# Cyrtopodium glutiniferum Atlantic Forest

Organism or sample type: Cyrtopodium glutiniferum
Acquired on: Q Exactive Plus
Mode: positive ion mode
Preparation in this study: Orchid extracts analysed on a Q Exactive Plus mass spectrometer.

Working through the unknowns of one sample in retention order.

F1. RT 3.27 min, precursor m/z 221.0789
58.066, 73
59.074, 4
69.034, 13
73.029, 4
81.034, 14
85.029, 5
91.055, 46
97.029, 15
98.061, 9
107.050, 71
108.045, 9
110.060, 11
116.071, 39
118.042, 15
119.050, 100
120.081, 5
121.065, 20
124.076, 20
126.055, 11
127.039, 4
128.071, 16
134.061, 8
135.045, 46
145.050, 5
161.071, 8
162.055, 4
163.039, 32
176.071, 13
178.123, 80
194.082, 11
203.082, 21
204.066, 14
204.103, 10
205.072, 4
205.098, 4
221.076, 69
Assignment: Low-mass fragments fit 128.071 C6H10NO2+, 126.055 C6H8NO2+, 121.065 C8H9O+, 116.071 C5H10NO2+, 110.060 C6H8NO+, 107.050 C7H7O+, 98.061 C5H8NO+, 97.029 C5H5O2+, 91.055 C7H7+, 81.034 C5H5O+, 69.034 C4H5O+. Commonly read as 91.055 (benzyl or tropylium), though other structures fit.

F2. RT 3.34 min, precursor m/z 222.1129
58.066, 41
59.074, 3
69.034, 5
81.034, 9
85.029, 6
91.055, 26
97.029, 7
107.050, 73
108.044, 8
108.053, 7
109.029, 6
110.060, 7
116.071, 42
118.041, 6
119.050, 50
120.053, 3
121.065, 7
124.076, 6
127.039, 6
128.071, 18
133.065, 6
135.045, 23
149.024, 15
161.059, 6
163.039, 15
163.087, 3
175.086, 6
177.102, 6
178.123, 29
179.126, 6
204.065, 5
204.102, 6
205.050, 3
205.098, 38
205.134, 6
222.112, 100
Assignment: Neutral losses: CO2 to 178.123, C3H9N to 163.039. Ranked ion formulas (unconfirmed): C12H16NO3+ 0.89. Top candidate: [M+H]+ of C12H15NO3. If C12H16NO3+: peaks explained: 178.123 C11H16NO+, 163.039 C9H7O3+, 149.024 C8H5O3+, 135.045 C8H7O2+, 133.065 C9H9O+, 128.071 C6H10NO2+, 127.039 C6H7O3+, 124.076 C7H10NO+, 121.065 C8H9O+, 119.050 C8H7O+, 116.071 C5H10NO2+, 110.060 C6H8NO+, 109.029 C6H5O2+, 108.044 C6H6NO+, 107.050 C7H7O+, 97.029 C5H5O2+, 91.055 C7H7+, 85.029 C4H5O2+, 81.034 C5H5O+, 69.034 C4H5O+, 58.066 C3H8N+.

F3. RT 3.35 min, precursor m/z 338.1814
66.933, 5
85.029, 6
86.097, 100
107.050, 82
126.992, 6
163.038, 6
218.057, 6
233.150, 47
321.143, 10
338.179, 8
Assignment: Low-mass fragments fit 107.050 C7H7O+, 86.097 C5H12N+, 85.029 C4H5O2+. Commonly read as 86.097 (leucine or isoleucine immonium), though other structures fit.

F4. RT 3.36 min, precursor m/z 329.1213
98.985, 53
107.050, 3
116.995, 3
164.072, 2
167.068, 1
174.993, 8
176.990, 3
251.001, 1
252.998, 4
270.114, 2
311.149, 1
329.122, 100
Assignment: Ion formula probably C13H22NaO8+. Confidence 0.68.
Peak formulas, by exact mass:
  329.122 C13H22NaO8+ precursor
  107.050 C7H7O+

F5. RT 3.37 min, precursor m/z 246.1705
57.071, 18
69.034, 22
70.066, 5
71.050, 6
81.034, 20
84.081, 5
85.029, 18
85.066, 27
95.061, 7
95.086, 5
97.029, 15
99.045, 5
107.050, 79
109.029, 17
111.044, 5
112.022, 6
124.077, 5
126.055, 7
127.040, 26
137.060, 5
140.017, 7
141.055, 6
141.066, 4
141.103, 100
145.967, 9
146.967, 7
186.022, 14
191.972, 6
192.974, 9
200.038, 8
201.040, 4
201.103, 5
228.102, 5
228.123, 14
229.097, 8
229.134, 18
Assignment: Low-mass fragments fit 95.086 C7H11+, 95.061 C5H7N2+, 85.066 C5H9O+, 85.029 C4H5O2+, 84.081 C5H10N+, 71.050 C4H7O+, 69.034 C4H5O+, 57.071 C4H9+.

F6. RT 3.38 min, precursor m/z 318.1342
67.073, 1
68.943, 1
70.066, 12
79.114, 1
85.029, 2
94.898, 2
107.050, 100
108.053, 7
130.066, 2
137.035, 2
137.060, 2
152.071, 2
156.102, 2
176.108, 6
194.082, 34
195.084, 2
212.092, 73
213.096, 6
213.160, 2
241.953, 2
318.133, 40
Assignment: Ion formula probably C17H20NO5+. Confidence 0.53.
Peak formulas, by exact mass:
  318.133 C17H20NO5+ precursor
  212.092 C10H14NO4+
  194.082 C10H12NO3+
  176.108 C11H14NO+
  107.050 C7H7O+
  70.066 C4H8N+

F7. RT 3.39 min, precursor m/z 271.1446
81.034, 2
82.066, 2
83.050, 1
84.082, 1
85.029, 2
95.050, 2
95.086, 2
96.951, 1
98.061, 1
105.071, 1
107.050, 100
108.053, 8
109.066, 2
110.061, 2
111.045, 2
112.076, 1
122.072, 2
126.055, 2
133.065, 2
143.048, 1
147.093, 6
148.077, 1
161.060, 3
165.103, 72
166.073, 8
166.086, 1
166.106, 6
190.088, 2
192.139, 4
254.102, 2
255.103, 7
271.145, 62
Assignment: Likely formula C16H18N2O2 ([M+H]+, ion C16H19N2O2+). Confidence 0.72.
Peak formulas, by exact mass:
  271.145 C16H19N2O2+ precursor
  165.103 C9H13N2O+
  147.093 C9H11N2+
  107.050 C7H7O+

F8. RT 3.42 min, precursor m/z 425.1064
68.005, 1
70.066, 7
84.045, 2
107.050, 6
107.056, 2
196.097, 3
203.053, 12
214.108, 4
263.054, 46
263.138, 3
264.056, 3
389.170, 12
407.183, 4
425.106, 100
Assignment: Neutral losses: C6H10O5 to 263.054. Low-mass fragments fit 107.050 C7H7O+, 70.066 C4H8N+. Commonly read as 70.066 (proline immonium), though other structures fit.

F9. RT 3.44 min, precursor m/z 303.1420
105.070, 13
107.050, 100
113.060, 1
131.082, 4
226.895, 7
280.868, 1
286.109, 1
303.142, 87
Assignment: Low-mass fragments fit 107.050 C7H7O+, 105.070 C8H9+. Ranked ion formulas (unconfirmed): C18H23O2S+ 0.40; C12H24NaO7+ 0.24.

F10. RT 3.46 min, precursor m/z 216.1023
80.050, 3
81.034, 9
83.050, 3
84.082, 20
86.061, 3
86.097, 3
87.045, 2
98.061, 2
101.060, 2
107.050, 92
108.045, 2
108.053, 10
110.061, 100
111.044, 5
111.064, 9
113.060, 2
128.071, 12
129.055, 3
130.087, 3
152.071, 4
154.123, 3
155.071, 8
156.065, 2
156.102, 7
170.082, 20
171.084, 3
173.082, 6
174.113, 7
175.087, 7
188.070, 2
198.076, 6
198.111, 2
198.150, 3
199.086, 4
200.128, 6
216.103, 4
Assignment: Likely formula C13H13NO2 ([M+H]+, ion C13H14NO2+). Confidence 0.81.
Peak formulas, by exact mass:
  216.103 C13H14NO2+ precursor
  128.071 C6H10NO2+ (C7H4 lost)
  111.044 C6H7O2+
  110.061 C6H8NO+
  107.050 C7H7O+
  84.082 C5H10N+
  81.034 C5H5O+

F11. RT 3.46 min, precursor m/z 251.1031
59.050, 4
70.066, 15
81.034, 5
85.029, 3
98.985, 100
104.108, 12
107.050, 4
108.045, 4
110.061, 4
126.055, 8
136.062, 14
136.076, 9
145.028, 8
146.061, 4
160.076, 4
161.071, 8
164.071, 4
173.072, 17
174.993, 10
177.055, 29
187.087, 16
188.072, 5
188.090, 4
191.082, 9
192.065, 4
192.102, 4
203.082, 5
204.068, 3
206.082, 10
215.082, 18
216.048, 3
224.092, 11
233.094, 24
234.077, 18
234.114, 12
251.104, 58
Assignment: Ion formula probably C12H15N2O4+. Confidence 0.77.
Peak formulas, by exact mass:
  251.104 C12H15N2O4+ precursor
  234.077 C12H12NO4+ (NH3 lost)
  233.094 C12H13N2O3+ (H2O lost)
  224.092 C11H14NO4+ (HCN lost)
  206.082 C11H12NO3+ (CH3NO lost)
  203.082 C11H11N2O2+ (CH4O2 lost)
  191.082 C10H11N2O2+ (C2H4O2 lost)
  188.072 C11H10NO2+ (CH5NO2 lost)
  187.087 C11H11N2O+ (CH2O2 + H2O lost)
  177.055 C10H9O3+ (C2H6N2O lost)
  173.072 C10H9N2O+ (C2H6O3 lost)
  164.071 C9H10NO2+ (C3H5NO2 lost)
  161.071 C9H9N2O+ (C3H6O3 lost)
  160.076 C10H10NO+ (C2H5NO3 lost)
  145.028 C9H5O2+
  136.076 C8H10NO+
  136.062 C4H10NO4+
  126.055 C6H8NO2+
  81.034 C5H5O+
  70.066 C4H8N+

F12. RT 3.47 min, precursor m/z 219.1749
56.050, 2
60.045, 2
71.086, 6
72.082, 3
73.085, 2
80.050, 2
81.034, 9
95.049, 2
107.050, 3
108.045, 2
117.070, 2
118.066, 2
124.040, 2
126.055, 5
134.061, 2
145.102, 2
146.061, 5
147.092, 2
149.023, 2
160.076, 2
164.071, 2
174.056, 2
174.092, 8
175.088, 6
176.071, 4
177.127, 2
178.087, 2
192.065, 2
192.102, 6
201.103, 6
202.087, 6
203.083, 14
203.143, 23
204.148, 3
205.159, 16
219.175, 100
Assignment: Ion formula C15H23O+; adduct and structure open.

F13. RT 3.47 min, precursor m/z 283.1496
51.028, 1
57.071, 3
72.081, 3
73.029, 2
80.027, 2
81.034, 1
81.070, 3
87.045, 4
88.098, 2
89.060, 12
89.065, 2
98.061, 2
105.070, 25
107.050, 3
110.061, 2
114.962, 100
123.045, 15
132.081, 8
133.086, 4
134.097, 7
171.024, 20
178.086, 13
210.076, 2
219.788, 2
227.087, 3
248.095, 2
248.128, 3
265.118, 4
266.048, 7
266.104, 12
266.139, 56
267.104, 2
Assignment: Ion formula probably C12H28O3PS+. This spectrum alone may not be enough to confirm it. Confidence 0.60.
Peak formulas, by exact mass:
  171.024 C4H12O3PS+
  114.962 H4O3PS+
  105.070 C8H9+
Candidates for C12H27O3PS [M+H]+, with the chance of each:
  CCCCOP(=S)(OCCCC)OCCCC: 0.06
  1-[butoxy(butylsulfanyl)phosphoryl]oxybutane, CCCCOP(=O)(OCCCC)SCCCC: 0.06
  CC(C)COP(=O)(OCC(C)C)SCC(C)C: 0.03
  other: 0.85

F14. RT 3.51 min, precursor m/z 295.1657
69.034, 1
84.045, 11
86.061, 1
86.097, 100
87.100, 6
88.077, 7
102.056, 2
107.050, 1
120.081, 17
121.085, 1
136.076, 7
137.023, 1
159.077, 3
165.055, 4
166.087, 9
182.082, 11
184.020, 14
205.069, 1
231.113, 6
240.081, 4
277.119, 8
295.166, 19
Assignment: [M+H]+ of C15H22N2O4; a weak lead is H-Leu-Tyr-OH, CC(C)CC(N)C(=O)NC(Cc1ccc(O)cc1)C(=O)O or something close to it. Likely class: Carboxylic acids and derivatives. Confidence 0.55.
Peak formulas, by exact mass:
  295.166 C15H23N2O4+ precursor
  231.113 C13H15N2O2+ (C2H8O2 lost)
  182.082 C9H12NO3+
  166.087 C9H12NO2+
  165.055 C9H9O3+
  136.076 C8H10NO+
  120.081 C8H10N+
  88.077 C4H10NO+
  86.097 C5H12N+
  84.045 C4H6NO+
Candidates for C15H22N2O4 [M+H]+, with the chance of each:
  H-Leu-Tyr-OH, CC(C)CC(N)C(=O)NC(Cc1ccc(O)cc1)C(=O)O: 0.55
  Ile-Tyr, CCC(C)C(N)C(=O)NC(Cc1ccc(O)cc1)C(=O)O: 0.11
  other: 0.34

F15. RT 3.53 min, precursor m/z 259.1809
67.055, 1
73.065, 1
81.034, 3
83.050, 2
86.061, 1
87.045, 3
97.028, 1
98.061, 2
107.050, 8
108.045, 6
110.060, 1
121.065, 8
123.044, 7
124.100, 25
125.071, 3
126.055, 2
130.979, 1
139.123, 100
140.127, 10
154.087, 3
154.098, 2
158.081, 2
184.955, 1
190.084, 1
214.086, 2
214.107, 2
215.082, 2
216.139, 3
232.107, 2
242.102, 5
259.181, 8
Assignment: Ion formula probably C16H23N2O+. Confidence 0.58.
Peak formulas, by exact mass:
  259.181 C16H23N2O+ precursor
  139.123 C8H15N2+
  121.065 C8H9O+
  108.045 C6H6NO+
  107.050 C7H7O+

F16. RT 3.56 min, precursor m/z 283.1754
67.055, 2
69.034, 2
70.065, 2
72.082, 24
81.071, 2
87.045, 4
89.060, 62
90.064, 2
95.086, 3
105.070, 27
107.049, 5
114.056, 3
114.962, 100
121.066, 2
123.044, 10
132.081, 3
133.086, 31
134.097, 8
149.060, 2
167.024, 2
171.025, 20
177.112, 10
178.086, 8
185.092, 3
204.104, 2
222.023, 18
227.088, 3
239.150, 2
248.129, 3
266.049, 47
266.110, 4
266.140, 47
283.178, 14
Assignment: Ion formula C12H27O7+; adduct and structure open. Some main peaks are unassigned, so the spectrum may be mixed.
